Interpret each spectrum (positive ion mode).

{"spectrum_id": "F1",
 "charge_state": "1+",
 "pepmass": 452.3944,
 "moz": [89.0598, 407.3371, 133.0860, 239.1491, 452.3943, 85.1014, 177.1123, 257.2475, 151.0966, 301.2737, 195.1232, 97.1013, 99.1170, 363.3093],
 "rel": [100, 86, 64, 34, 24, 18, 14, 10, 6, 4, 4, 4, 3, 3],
 "ann": ["", "C22H47O6+ (loss of C2H7N)", "", "C10H23O6+", "C24H54NO6+ (precursor)", "C6H13+", "", "", "C6H15O4+", "", "", "", "", ""]}
Call: [M+NH4]+ of C24H50O6; a weak lead is CCCCCCCCCCCCCCOCCOCCOCCOCCOCCO or something close to it. Class: Organooxygen compounds. Estimated probability 0.70. tR 11.0 min.
Chance of each structure for C24H50O6 [M+NH4]+: CCCCCCCCCCCCCCOCCOCCOCCOCCOCCO: 70%; something else: 30%

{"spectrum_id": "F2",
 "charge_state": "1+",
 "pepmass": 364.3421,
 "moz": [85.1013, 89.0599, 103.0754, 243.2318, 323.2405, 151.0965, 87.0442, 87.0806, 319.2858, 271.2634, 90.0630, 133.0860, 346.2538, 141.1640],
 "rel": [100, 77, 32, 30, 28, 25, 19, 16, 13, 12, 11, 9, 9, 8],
 "ann": ["C6H13+", "", "C5H11O2+", "", "", "C6H15O4+", "C4H7O2+", "C5H11O+", "", "C17H35O2+ (loss of C3H11NO2)", "", "", "", "C10H21+"]}
Call: Ion C20H46NO4+, likely [M+NH4]+ of C20H42O4; structure open. Estimated probability 0.75. tR 11.2 min.
Chance of each structure for C20H42O4 [M+NH4]+: 2-[2-(2-tetradecoxyethoxy)ethoxy]ethanol, CCCCCCCCCCCCCCOCCOCCOCCO: 11%; something else: 89%

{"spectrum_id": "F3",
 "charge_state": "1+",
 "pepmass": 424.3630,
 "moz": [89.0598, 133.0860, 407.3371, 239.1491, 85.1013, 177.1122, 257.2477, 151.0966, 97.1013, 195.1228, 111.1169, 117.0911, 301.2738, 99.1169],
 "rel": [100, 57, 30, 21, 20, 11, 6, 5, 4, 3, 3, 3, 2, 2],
 "ann": ["", "", "C22H47O6+ (loss of NH3)", "C10H23O6+ (loss of C12H27N)", "C6H13+", "", "", "C6H15O4+", "C7H13+", "", "", "", "", ""]}
Call: [M+NH4]+ of C22H46O6; probably Laureth-5, CCCCCCCCCCCCOCCOCCOCCOCCOCCO or a near isomer. Estimated probability 0.82. tR 11.0 min.
Chance of each structure for C22H46O6 [M+NH4]+: Laureth-5, CCCCCCCCCCCCOCCOCCOCCOCCOCCO: 82%; something else: 18%

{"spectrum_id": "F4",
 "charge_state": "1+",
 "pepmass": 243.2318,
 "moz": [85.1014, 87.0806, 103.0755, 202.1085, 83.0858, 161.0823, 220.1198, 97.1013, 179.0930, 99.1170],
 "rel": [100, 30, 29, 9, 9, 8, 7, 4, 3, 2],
 "ann": ["C6H13+ (loss of C9H18O2)", "C5H11O+ (loss of C10H20O)", "C5H11O2+ (loss of C10H20)", "", "C6H11+ (loss of C9H20O2)", "", "", "", "", ""]}
Call: Ion C15H31O2+, likely [M+H]+ of C15H30O2; structure open. Estimated probability 0.77. tR 11.0 min.

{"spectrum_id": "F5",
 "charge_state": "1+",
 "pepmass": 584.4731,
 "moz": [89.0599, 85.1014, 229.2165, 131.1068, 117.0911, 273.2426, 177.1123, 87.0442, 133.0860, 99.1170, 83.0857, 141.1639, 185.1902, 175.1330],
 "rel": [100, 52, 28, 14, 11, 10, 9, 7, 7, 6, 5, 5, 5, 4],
 "ann": ["C4H9O2+", "C6H13+", "C14H29O2+", "C7H15O2+", "C6H13O2+", "C16H33O3+", "C8H17O4+", "C4H7O2+", "C6H13O3+", "C7H15+", "C6H11+", "C10H21+", "C12H25O+", "C9H19O3+"]}
Call: [M+NH4]+ of C30H62O9; a weak lead is CCCCCCCCCCCCCCOCCOCCOCCOCCOCCOCCOCCOCCO or something close to it. Estimated probability 0.51. tR 11.1 min.

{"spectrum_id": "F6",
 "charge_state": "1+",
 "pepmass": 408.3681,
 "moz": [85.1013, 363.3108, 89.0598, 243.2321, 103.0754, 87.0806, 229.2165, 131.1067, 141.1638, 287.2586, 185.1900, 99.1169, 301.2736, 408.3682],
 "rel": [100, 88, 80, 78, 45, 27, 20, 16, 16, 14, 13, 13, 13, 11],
 "ann": ["C6H13+", "C20H43O5+ (loss of C2H7N)", "", "", "C5H11O2+", "C5H11O+", "", "C7H15O2+", "C10H21+", "", "C12H25O+", "C7H15+", "", "C22H50NO5+ (precursor)"]}
Call: Best ion formula, uncertain: C22H50NO5+. Estimated probability 0.62. tR 10.9 min.
Chance of each structure for C22H46O5 [M+NH4]+: 1-[2-[2-[2-(2-ethoxyethoxy)ethoxy]ethoxy]ethoxy]dodecane, CCCCCCCCCCCCOCCOCCOCCOCCOCC: 9%; 2-[2-[2-(2-tetradecoxyethoxy)ethoxy]ethoxy]ethanol, CCCCCCCCCCCCCCOCCOCCOCCOCCO: 5%; something else: 86%

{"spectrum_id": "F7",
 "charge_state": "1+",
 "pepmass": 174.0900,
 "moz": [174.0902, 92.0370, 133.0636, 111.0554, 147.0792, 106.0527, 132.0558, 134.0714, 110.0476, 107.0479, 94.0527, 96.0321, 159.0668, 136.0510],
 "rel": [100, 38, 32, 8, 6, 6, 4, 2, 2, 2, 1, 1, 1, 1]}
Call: Neutral losses: HCN to 147.0792. Small ions: 132.0558 C7H6N3+. tR 11.2 min.

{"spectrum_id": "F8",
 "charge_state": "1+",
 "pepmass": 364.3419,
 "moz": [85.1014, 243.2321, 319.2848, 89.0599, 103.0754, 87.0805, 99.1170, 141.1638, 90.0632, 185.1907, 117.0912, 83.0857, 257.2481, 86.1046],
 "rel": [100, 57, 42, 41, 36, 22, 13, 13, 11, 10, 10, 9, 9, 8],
 "ann": ["C6H13+", "", "C18H39O4+ (loss of C2H7N)", "", "C5H11O2+", "C5H11O+", "C7H15+", "C10H21+", "", "C12H25O+ (loss of C8H21NO3)", "C6H13O2+", "C6H11+", "", ""]}
Call: Best ion formula, uncertain: C20H46NO4+. Estimated probability 0.82. tR 11.0 min.

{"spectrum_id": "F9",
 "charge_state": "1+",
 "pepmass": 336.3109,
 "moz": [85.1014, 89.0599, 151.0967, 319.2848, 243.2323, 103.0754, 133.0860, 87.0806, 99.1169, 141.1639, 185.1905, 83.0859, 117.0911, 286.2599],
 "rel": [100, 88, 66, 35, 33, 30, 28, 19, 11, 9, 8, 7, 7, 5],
 "ann": ["C6H13+", "", "C6H15O4+ (loss of C12H27N)", "C18H39O4+ (loss of NH3)", "C15H31O2+ (loss of C3H11NO2)", "C5H11O2+", "", "C5H11O+", "C7H15+", "C10H21+ (loss of C8H21NO4)", "", "C6H11+", "C6H13O2+", ""]}
Call: [M+NH4]+ of C18H38O4; a weak lead is Triethylene Glycol Monododecyl Ether, CCCCCCCCCCCCOCCOCCOCCO or something close to it. Estimated probability 0.69. tR 11.1 min.

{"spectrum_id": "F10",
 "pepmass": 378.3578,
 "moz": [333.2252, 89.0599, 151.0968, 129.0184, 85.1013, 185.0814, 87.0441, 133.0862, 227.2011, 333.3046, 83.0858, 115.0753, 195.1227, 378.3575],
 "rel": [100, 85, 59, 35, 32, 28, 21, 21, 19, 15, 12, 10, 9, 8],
 "ann": ["", "", "C6H15O4+", "", "C6H13+", "", "C4H7O2+", "", "", "", "C6H11+", "C6H11O2+", "", "C21H48NO4+ (precursor)"]}
Call: Best ion formula, uncertain: C21H48NO4+. Estimated probability 0.89. tR 11.0 min.

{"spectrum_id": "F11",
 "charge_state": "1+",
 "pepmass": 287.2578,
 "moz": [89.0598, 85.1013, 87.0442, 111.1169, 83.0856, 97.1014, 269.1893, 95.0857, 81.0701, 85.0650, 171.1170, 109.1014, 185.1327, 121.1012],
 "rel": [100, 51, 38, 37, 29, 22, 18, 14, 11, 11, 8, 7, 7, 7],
 "ann": ["", "C6H13+", "C4H7O2+", "C8H15+ (loss of C9H20O3)", "C6H11+", "C7H13+ (loss of C10H22O3)", "", "C7H11+ (loss of C10H24O3)", "C6H9+", "C5H9O+", "", "C8H13+ (loss of C9H22O3)", "", "C9H13+ (loss of C8H22O3)"]}
Call: Ion C17H35O3+, likely [M+H]+ of C17H34O3; structure open. Estimated probability 0.84. tR 10.9 min.

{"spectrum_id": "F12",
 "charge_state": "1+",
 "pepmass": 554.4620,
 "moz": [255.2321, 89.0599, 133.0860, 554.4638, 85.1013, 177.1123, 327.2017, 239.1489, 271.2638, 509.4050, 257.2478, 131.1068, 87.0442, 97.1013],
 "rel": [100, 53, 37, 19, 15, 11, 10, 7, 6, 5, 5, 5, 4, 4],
 "ann": ["C16H31O2+", "", "", "C29H64NO8+ (precursor)", "C6H13+", "", "C14H31O8+", "C10H23O6+", "C17H35O2+", "C27H57O8+ (loss of C2H7N)", "C16H33O2+", "C7H15O2+", "", ""]}
Call: Ion C29H64NO8+, likely [M+NH4]+ of C29H60O8; structure open. Class: Organooxygen compounds. Estimated probability 0.99. tR 11.1 min.
Chance of each structure for C29H60O8 [M+NH4]+: CCCCCCCCCCCCOCCOCCOCCOCCOCCOCCOCCOC(C)C: 5%; CCCCCCCCCCCCCCCOCCOCCOCCOCCOCCOCCOCCO: 5%; something else: 90%

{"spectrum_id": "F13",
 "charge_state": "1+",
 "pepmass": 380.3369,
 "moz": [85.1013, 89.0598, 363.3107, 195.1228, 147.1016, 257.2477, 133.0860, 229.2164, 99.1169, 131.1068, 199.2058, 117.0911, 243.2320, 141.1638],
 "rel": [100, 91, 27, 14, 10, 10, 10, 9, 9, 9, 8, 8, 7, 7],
 "ann": ["C6H13+", "", "C20H43O5+ (loss of NH3)", "C8H19O5+ (loss of C12H27N)", "C7H15O3+", "", "", "", "C7H15+", "C7H15O2+", "C13H27O+ (loss of C7H19NO4)", "C6H13O2+", "", "C10H21+"]}
Call: [M+NH4]+ of C20H42O5; probably 3,6,9,12-Tetraoxatetracosan-1-ol, CCCCCCCCCCCCOCCOCCOCCOCCO or a near isomer. Class: Organooxygen compounds. Estimated probability 0.90. tR 11.0 min.
Chance of each structure for C20H42O5 [M+NH4]+: 3,6,9,12-Tetraoxatetracosan-1-ol, CCCCCCCCCCCCOCCOCCOCCOCCO: 32%; CCCCCCCCCCOCCOCCOCC(C)OCC(C)O (in silico): 7%; something else: 61%

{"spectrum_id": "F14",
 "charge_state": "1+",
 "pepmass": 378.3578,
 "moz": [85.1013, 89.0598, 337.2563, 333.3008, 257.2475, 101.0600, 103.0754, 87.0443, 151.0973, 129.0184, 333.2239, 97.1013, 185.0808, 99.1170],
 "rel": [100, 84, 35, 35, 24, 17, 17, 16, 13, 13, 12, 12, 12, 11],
 "ann": ["C6H13+", "", "", "C19H41O4+ (loss of C2H7N)", "", "C5H9O2+", "C5H11O2+", "C4H7O2+", "C6H15O4+", "", "", "C7H13+", "", "C7H15+"]}
Call: [M+NH4]+ of C21H44O4; a weak lead is 2-[2-(2-pentadecoxyethoxy)ethoxy]ethanol, CCCCCCCCCCCCCCCOCCOCCOCCO or something close to it. Estimated probability 0.51. tR 11.3 min.
Chance of each structure for C21H44O4 [M+NH4]+: 2-[2-(2-pentadecoxyethoxy)ethoxy]ethanol, CCCCCCCCCCCCCCCOCCOCCOCCO: 28%; something else: 72%

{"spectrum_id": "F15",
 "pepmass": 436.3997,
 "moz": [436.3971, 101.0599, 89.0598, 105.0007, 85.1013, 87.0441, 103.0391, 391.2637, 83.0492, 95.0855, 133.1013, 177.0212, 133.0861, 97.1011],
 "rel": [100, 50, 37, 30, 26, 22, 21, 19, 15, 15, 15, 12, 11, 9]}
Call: Small ions: 133.1013 C10H13+, 133.0861 C6H13O3+, 103.0391 C4H7O3+, 101.0599 C5H9O2+, 97.1011 C7H13+, 95.0855 C7H11+, 89.0598 C4H9O2+, 87.0441 C4H7O2+, 85.1013 C6H13+, 83.0492 C5H7O+. Possible markers: 133.0861 (polyethylene glycol unit), 89.0598 (polyethylene glycol unit). tR 11.0 min.

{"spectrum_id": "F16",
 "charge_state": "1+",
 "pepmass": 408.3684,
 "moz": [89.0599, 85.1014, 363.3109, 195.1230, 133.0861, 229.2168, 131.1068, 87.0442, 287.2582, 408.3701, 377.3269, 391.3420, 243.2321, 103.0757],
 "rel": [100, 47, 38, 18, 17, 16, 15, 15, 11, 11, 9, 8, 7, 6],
 "ann": ["", "C6H13+", "C20H43O5+ (loss of C2H7N)", "C8H19O5+", "", "", "C7H15O2+", "C4H7O2+", "", "C22H50NO5+ (precursor)", "C21H45O5+ (loss of CH5N)", "C22H47O5+ (loss of NH3)", "", "C5H11O2+"]}
Call: Best ion formula, uncertain: C22H50NO5+. Estimated probability 0.62. tR 11.1 min.
Chance of each structure for C22H46O5 [M+NH4]+: 1-[2-[2-[2-(2-ethoxyethoxy)ethoxy]ethoxy]ethoxy]dodecane, CCCCCCCCCCCCOCCOCCOCCOCCOCC: 9%; 2-[2-[2-(2-tetradecoxyethoxy)ethoxy]ethoxy]ethanol, CCCCCCCCCCCCCCOCCOCCOCCOCCO: 5%; something else: 86%

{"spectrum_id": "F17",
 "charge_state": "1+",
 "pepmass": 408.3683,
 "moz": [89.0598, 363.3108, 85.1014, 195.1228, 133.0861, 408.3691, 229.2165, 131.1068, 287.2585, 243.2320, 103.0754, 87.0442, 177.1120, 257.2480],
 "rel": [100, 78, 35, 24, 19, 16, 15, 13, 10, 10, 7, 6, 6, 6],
 "ann": ["", "C20H43O5+ (loss of C2H7N)", "C6H13+", "C8H19O5+", "", "C22H50NO5+ (precursor)", "", "C7H15O2+", "", "", "C5H11O2+", "C4H7O2+", "", ""]}
Call: Best ion formula, uncertain: C22H50NO5+. Estimated probability 0.62. tR 11.0 min.
Chance of each structure for C22H46O5 [M+NH4]+: 1-[2-[2-[2-(2-ethoxyethoxy)ethoxy]ethoxy]ethoxy]dodecane, CCCCCCCCCCCCOCCOCCOCCOCCOCC: 9%; 2-[2-[2-(2-tetradecoxyethoxy)ethoxy]ethoxy]ethanol, CCCCCCCCCCCCCCOCCOCCOCCOCCO: 5%; something else: 86%

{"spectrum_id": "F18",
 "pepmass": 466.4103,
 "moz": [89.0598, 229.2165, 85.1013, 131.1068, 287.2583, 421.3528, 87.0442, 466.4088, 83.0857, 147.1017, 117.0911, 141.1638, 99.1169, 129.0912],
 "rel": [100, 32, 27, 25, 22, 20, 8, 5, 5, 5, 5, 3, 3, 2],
 "ann": ["", "C14H29O2+", "C6H13+", "C7H15O2+", "", "C23H49O6+ (loss of C2H7N)", "C4H7O2+", "C25H56NO6+ (precursor)", "C6H11+", "C7H15O3+", "C6H13O2+", "", "", ""]}
Call: Ion C25H56NO6+, likely [M+NH4]+ of C25H52O6; structure open. Estimated probability 0.89. tR 11.1 min.

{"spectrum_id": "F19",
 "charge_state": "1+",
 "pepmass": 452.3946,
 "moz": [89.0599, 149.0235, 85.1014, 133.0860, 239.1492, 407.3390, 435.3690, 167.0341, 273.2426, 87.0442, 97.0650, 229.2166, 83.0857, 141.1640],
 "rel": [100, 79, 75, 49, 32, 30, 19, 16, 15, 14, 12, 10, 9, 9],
 "ann": ["", "", "C6H13+", "", "C10H23O6+", "", "C24H51O6+ (loss of NH3)", "", "", "C4H7O2+", "C6H9O+", "C14H29O2+", "C6H11+", "C10H21+"]}
Call: [M+NH4]+ of C24H50O6; a weak lead is CCCCCCCCCCCCCCOCCOCCOCCOCCOCCO or something close to it. Estimated probability 0.64. tR 11.1 min.
Chance of each structure for C24H50O6 [M+NH4]+: CCCCCCCCCCCCCCOCCOCCOCCOCCOCCO: 64%; something else: 36%

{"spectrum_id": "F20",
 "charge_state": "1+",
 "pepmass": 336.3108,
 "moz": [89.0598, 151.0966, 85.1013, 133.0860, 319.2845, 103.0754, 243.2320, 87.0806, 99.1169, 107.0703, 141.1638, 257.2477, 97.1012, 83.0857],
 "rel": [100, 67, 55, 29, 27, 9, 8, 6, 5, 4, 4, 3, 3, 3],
 "ann": ["", "C6H15O4+ (loss of C12H27N)", "C6H13+", "", "C18H39O4+ (loss of NH3)", "C5H11O2+", "C15H31O2+ (loss of C3H11NO2)", "C5H11O+", "C7H15+", "C4H11O3+", "", "", "", ""]}
Call: [M+NH4]+ of C18H38O4; probably Triethylene Glycol Monododecyl Ether, CCCCCCCCCCCCOCCOCCOCCO or a near isomer. Class: Organooxygen compounds. Estimated probability 0.72. tR 11.0 min.
Chance of each structure for C18H38O4 [M+NH4]+: Triethylene Glycol Monododecyl Ether, CCCCCCCCCCCCOCCOCCOCCO: 72%; 2-[2-[2-(10-methylundecoxy)ethoxy]ethoxy]ethanol, CC(C)CCCCCCCCCOCCOCCOCCO: 6%; 2-[2-[2-(3-methylundecoxy)ethoxy]ethoxy]ethanol, CCCCCCCCC(C)CCOCCOCCOCCO: 5%; 2-[2-[2-(9-methylundecoxy)ethoxy]ethoxy]ethanol, CCC(C)CCCCCCCCOCCOCCOCCO: 4%; 2-[2-[2-(5-methylundecoxy)ethoxy]ethoxy]ethanol, CCCCCCC(C)CCCCOCCOCCOCCO: 3%; something else: 10%

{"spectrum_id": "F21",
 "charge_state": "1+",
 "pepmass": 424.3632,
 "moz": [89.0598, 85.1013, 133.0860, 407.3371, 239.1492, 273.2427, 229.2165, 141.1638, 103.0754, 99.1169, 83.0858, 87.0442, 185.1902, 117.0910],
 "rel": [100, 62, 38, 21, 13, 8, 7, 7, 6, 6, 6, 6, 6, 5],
 "ann": ["", "C6H13+", "", "C22H47O6+ (loss of NH3)", "C10H23O6+ (loss of C12H27N)", "", "C14H29O2+ (loss of C8H21NO4)", "C10H21+", "C5H11O2+", "C7H15+", "C6H11+", "C4H7O2+", "C12H25O+", "C6H13O2+"]}
Call: [M+NH4]+ of C22H46O6; probably Laureth-5, CCCCCCCCCCCCOCCOCCOCCOCCOCCO or a near isomer. Estimated probability 0.71. tR 11.1 min.

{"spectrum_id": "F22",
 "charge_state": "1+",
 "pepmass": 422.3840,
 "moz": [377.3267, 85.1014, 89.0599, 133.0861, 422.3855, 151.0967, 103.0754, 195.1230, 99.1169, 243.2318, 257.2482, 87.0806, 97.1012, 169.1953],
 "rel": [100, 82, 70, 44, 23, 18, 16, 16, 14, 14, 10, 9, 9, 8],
 "ann": ["C21H45O5+ (loss of C2H7N)", "C6H13+", "", "", "C23H52NO5+ (precursor)", "C6H15O4+", "C5H11O2+", "C8H19O5+", "C7H15+", "", "", "C5H11O+", "C7H13+", "C12H25+"]}
Call: Ion C23H52NO5+, likely [M+NH4]+ of C23H48O5; structure open. Estimated probability 0.73. tR 11.2 min.
Chance of each structure for C23H48O5 [M+NH4]+: 2-[2-[2-(2-pentadecoxyethoxy)ethoxy]ethoxy]ethanol, CCCCCCCCCCCCCCCOCCOCCOCCOCCO: 17%; something else: 83%

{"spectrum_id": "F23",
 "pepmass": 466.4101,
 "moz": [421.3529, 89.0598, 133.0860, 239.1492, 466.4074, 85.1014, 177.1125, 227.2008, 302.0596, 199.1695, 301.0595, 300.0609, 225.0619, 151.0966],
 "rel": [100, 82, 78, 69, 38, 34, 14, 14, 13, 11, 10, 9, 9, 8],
 "ann": ["C23H49O6+ (loss of C2H7N)", "", "", "C10H23O6+", "C25H56NO6+ (precursor)", "C6H13+", "", "C14H27O2+", "", "C12H23O2+", "", "", "", "C6H15O4+"]}
Call: [M+NH4]+ of C25H52O6; a weak lead is CCCCCCCCCCCCCCCOCCOCCOCCOCCOCCO or something close to it. Estimated probability 0.52. tR 11.0 min.
Chance of each structure for C25H52O6 [M+NH4]+: CCCCCCCCCCCCCCCOCCOCCOCCOCCOCCO: 27%; something else: 73%

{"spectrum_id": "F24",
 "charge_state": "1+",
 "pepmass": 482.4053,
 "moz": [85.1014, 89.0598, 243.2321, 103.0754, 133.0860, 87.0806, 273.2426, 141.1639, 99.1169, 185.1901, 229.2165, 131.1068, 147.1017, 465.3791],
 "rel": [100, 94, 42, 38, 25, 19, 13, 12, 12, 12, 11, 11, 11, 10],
 "ann": ["C6H13+", "", "C15H31O2+", "C5H11O2+", "", "C5H11O+", "", "C10H21+", "C7H15+", "C12H25O+", "C14H29O2+", "C7H15O2+", "C7H15O3+", "C25H53O7+ (loss of NH3)"]}
Call: [M+NH4]+ of C25H52O7; a weak lead is CCCCCCCCCCCCCOCCOCCOCCOCCOCCOCCO or something close to it. Estimated probability 0.51. tR 11.1 min.

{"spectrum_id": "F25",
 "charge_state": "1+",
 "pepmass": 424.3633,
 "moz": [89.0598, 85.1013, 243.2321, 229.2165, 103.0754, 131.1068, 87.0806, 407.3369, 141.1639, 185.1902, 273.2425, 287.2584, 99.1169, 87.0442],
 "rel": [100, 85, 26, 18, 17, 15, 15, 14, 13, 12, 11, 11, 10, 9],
 "ann": ["", "C6H13+", "", "C14H29O2+ (loss of C8H21NO4)", "C5H11O2+", "C7H15O2+", "C5H11O+", "C22H47O6+ (loss of NH3)", "C10H21+", "C12H25O+", "", "", "C7H15+", "C4H7O2+"]}
Call: [M+NH4]+ of C22H46O6; probably Laureth-5, CCCCCCCCCCCCOCCOCCOCCOCCOCCO or a near isomer. Estimated probability 0.71. tR 10.9 min.

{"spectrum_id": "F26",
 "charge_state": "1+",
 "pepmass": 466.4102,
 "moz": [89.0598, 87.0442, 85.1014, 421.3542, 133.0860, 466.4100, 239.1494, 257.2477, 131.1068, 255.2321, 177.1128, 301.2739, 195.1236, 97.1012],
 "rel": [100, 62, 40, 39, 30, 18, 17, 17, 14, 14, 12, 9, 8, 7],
 "ann": ["", "C4H7O2+", "C6H13+", "", "", "C25H56NO6+ (precursor)", "C10H23O6+", "", "C7H15O2+", "C16H31O2+", "", "", "C8H19O5+", "C7H13+"]}
Call: [M+NH4]+ of C25H52O6; a weak lead is CCCCCCCCCCCCCCCOCCOCCOCCOCCOCCO or something close to it. Estimated probability 0.52. tR 11.3 min.
Chance of each structure for C25H52O6 [M+NH4]+: CCCCCCCCCCCCCCCOCCOCCOCCOCCOCCO: 44%; something else: 56%

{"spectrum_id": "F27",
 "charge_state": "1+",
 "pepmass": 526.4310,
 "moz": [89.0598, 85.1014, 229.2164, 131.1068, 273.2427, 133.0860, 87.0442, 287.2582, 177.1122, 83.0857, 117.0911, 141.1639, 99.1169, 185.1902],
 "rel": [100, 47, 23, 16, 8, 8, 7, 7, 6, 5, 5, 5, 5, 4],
 "ann": ["", "C6H13+", "C14H29O2+", "C7H15O2+", "C16H33O3+", "", "C4H7O2+", "C17H35O3+", "", "C6H11+", "C6H13O2+", "C10H21+", "C7H15+", "C12H25O+"]}
Call: [M+NH4]+ of C27H56O8; a weak lead is CCCCCCCCCCOCCOCCOCCOCCOCCOCCOCCOC(C)C or something close to it. Estimated probability 0.50. tR 11.0 min.
Chance of each structure for C27H56O8 [M+NH4]+: CCCCCCCCCCOCCOCCOCCOCCOCCOCCOCCOC(C)C: 13%; something else: 87%

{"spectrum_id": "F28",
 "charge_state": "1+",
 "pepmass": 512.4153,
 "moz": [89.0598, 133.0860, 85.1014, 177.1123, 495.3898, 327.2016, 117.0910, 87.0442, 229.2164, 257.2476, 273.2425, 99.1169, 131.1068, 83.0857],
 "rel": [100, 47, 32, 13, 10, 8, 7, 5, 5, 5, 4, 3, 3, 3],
 "ann": ["C4H9O2+", "C6H13O3+", "C6H13+", "C8H17O4+", "C26H55O8+ (loss of NH3)", "C14H31O8+ (loss of C12H27N)", "C6H13O2+", "C4H7O2+", "C14H29O2+", "C16H33O2+", "", "", "", ""]}
Call: [M+NH4]+ of C26H54O8; probably Dodecylheptaglycol, CCCCCCCCCCCCOCCOCCOCCOCCOCCOCCOCCO or a near isomer. Class: Organooxygen compounds. Estimated probability 0.70. tR 11.0 min.
Chance of each structure for C26H54O8 [M+NH4]+: Dodecylheptaglycol, CCCCCCCCCCCCOCCOCCOCCOCCOCCOCCOCCO: 70%; something else: 30%

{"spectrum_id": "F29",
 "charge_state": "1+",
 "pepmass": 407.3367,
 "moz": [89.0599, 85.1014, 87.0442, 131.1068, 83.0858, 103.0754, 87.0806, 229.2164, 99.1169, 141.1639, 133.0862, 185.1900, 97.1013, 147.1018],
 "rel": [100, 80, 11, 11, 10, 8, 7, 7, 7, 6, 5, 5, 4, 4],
 "ann": ["", "C6H13+", "C4H7O2+", "C7H15O2+", "C6H11+", "C5H11O2+", "C5H11O+", "C14H29O2+ (loss of C8H18O4)", "C7H15+", "C10H21+", "", "C12H25O+", "", ""]}
Call: [M+H]+ of C22H46O6; a weak lead is Laureth-5, CCCCCCCCCCCCOCCOCCOCCOCCOCCO or something close to it. Estimated probability 0.50. tR 10.9 min.

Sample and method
Source given for the study: environmental samples
Acquired on: Q Exactive
Preparation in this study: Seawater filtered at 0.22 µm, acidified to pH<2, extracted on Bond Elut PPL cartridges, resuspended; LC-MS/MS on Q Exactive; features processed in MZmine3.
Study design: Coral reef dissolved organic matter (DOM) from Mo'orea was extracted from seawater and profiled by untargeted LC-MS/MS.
Material: seawater DOM (PPL extract)
Method: Q Exactive LC-MS/MS, PPL extract
Setting: coral reef, Mo'orea
Project: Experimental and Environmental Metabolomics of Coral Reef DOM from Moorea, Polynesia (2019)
